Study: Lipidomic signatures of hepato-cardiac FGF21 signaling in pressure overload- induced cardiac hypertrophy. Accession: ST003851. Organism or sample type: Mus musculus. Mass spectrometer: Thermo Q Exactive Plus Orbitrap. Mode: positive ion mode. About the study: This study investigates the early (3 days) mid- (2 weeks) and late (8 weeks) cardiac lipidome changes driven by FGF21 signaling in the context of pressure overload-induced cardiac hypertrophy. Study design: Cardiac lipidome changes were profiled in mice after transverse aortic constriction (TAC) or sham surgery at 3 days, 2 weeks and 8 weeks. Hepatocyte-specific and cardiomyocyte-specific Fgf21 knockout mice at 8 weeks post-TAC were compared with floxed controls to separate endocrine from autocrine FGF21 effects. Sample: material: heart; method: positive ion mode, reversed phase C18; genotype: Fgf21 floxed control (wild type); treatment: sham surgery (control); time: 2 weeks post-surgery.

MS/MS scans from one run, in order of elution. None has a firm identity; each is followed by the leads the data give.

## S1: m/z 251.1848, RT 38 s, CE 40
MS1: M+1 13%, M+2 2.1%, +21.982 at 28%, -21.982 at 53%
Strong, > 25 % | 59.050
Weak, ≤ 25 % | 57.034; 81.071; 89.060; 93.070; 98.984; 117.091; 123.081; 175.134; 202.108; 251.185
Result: Tentatively Tetrapropylene glycol, CC(O)COC(C)COC(C)COC(C)CO (C12H26O5, [M+H]+). Likely class: Organooxygen compounds.
Ranked candidates for C12H26O5 [M+H]+: Tetrapropylene glycol, CC(O)COC(C)COC(C)COC(C)CO 0.53; CC(O)COCC(C)OC(C)COCC(C)O 0.07; 1-[2-[2-(2-hydroxypropoxy)propoxy]propoxy]propan-2-ol, CC(O)COCC(C)OCC(C)OCC(C)O 0.06; 3-[3-[3-(3-hydroxypropoxy)propoxy]propoxy]propan-1-ol, OCCCOCCCOCCCOCCCO 0.04; something else 0.30
Fragment ions: 57.034 = C3H5O+ loss of C9H22O4; 59.050 = C3H7O+ loss of C9H20O4; 117.091 = C6H13O2+ loss of C6H14O3; 251.185 = precursor

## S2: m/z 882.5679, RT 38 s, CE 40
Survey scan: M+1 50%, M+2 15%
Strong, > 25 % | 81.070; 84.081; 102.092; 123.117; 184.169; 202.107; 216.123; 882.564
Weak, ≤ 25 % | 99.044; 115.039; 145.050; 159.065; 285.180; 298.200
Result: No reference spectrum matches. Formula: undetermined. Fragments with one fitting formula: 123.117 C9H15+, 115.039 C5H7O3+, 84.081 C5H10N+, 81.070 C6H9+. Possible markers: 84.081 (lysine or pipecolate immonium).

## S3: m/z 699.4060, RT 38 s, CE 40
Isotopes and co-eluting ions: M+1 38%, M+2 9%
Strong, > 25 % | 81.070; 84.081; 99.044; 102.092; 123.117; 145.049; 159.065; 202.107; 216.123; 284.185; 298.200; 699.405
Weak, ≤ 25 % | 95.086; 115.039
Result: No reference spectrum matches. Candidate ion formulas, none certain: C35H59N2O12+ (score 0.10, explains 95%). Fragments with one fitting formula: 123.117 C9H15+, 115.039 C5H7O3+, 95.086 C7H11+, 84.081 C5H10N+, 81.070 C6H9+. Possible markers: 84.081 (lysine or pipecolate immonium).

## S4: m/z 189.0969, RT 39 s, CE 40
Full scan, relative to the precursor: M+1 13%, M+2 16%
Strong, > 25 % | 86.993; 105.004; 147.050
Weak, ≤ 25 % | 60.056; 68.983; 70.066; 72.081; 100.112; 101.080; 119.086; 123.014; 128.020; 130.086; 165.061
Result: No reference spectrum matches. Formula: undetermined. Precursor loses C3H6 to 147.050.

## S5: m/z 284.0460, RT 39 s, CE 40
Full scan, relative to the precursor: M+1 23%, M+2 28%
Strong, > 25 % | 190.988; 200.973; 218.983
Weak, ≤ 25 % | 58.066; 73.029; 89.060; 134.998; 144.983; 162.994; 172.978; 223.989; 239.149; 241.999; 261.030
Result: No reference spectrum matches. Formula: undetermined. Fragments with one fitting formula: 89.060 C4H9O2+, 58.066 C3H8N+.

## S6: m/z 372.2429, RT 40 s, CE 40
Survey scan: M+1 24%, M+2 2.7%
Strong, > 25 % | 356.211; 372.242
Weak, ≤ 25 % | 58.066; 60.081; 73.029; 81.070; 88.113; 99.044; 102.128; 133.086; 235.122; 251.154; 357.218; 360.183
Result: Likely Gentian violet cation, CN(C)c1ccc(C(=C2C=CC(=[N+](C)C)C=C2)c2ccc(N(C)C)cc2)cc1 (C25H30N3, [M]+). Likely class: Benzene and substituted derivatives.
Ranked candidates: Gentian violet cation, CN(C)c1ccc(C(=C2C=CC(=[N+](C)C)C=C2)c2ccc(N(C)C)cc2)cc1 as [M]+ 0.83; methylrosaniline, CN(C)c1ccc(C(O)(c2ccc(N(C)C)cc2)c2ccc(N(C)C)cc2)cc1 as [M+H-H2O]+ 0.06; something else 0.11
Fragment ions: 88.113 = C5H14N+; 251.154 = C17H19N2+ loss of C8H11N; 356.211 = C24H26N3+ loss of CH4; 372.242 = precursor

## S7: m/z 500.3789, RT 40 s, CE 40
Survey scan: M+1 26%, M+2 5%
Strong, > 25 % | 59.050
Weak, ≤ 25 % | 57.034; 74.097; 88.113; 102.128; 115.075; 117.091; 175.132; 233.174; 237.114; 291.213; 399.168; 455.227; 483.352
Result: Likely PPG (8), CC(O)COC(C)COC(C)COC(C)COC(C)COC(C)COC(C)COC(C)CO (C24H50O9, [M+NH4]+). Likely class: Organooxygen compounds.
Ranked candidates for C24H50O9 [M+NH4]+: PPG (8), CC(O)COC(C)COC(C)COC(C)COC(C)COC(C)COC(C)COC(C)CO 0.71; CC(O)COC(C)COC(C)COC(C)COCC(C)OCC(C)OCC(C)OCC(C)O 0.06; something else 0.23
Fragment ions: 57.034 = C3H5O+; 59.050 = C3H7O+; 117.091 = C6H13O2+; 233.174 = C12H25O4+

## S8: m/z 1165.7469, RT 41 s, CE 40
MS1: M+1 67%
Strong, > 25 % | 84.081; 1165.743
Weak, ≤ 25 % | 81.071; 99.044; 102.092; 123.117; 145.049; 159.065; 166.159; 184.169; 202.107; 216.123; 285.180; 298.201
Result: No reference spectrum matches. Formula: undetermined. Fragments with one fitting formula: 166.159 C11H20N+, 123.117 C9H15+, 84.081 C5H10N+, 81.071 C6H9+. Possible markers: 84.081 (lysine or pipecolate immonium).

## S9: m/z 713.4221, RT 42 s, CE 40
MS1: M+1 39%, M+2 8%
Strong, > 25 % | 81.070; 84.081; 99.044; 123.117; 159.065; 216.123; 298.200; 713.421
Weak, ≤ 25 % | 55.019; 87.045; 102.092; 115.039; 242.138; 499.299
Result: Tentative composition C36H61N2O12+.
Fragment ions: 55.019 = C3H3O+; 81.070 = C6H9+; 84.081 = C5H10N+; 87.045 = C4H7O2+; 99.044 = C5H7O2+; 102.092 = C5H12NO+; 115.039 = C5H7O3+; 123.117 = C9H15+; 159.065 = C7H11O4+; 216.123 = C10H18NO4+; 242.138 = C12H20NO4+; 713.421 = precursor

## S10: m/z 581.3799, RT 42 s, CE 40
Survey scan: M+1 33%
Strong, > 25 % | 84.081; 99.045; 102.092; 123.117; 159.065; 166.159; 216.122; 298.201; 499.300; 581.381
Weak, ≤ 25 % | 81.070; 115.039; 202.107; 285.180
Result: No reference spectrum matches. Candidate ion formulas, none certain: C31H53N2O8+ (score 0.16, explains 86%). Fragments with one fitting formula: 166.159 C11H20N+, 123.117 C9H15+, 115.039 C5H7O3+, 99.045 C5H7O2+, 84.081 C5H10N+, 81.070 C6H9+. Possible markers: 84.081 (lysine or pipecolate immonium).

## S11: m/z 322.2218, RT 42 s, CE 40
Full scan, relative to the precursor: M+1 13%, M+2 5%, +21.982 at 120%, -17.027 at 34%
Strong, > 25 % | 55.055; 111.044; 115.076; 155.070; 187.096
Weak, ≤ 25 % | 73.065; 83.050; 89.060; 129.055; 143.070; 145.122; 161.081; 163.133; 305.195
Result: Composition C15H32NO6+; not identified further.
Fragment ions: 55.055 = C4H7+; 73.065 = C4H9O+; 83.050 = C5H7O+; 89.060 = C4H9O2+; 111.044 = C6H7O2+; 115.076 = C6H11O2+; 129.055 = C6H9O3+ loss of C9H23NO3; 143.070 = C7H11O3+ loss of C8H21NO3; 145.122 = C8H17O2+ loss of C7H15NO4; 155.070 = C8H11O3+ loss of C7H21NO3; 161.081 = C7H13O4+ loss of C8H19NO2; 163.133 = C8H19O3+ loss of C7H13NO3

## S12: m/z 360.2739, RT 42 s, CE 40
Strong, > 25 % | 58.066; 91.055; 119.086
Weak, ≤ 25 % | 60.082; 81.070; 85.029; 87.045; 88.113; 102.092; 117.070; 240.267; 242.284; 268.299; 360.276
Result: Tentative composition C19H38NO5+. The spectrum may be mixed.
Fragment ions: 58.066 = C3H8N+; 85.029 = C4H5O2+; 91.055 = C7H7+; 117.070 = C9H9+; 119.086 = C9H11+; 360.276 = precursor

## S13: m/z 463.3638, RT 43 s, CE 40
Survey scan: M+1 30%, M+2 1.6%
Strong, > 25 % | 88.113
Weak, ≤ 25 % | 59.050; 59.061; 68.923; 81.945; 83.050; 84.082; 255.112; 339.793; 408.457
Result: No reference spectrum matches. Candidate ion formulas, none certain: C26H47N4O3+ (score 0.72, explains 69%). The first would be C26H46N4O3 as [M+H]+. Fragments with one fitting formula: 88.113 C5H14N+.

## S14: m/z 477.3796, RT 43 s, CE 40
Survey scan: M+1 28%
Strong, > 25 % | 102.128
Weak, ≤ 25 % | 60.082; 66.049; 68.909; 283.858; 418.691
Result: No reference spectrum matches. Candidate ion formulas, none certain: C27H49N4O3+ (score 0.32, explains 65%). Fragments with one fitting formula: 102.128 C6H16N+.

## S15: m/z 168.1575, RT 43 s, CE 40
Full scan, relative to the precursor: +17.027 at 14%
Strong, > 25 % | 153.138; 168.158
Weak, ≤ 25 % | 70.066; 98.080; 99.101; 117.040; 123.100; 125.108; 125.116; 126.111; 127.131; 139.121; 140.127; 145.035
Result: Composition C10H19N2+; not identified further. The selected precursor is its M+1 isotope peak.
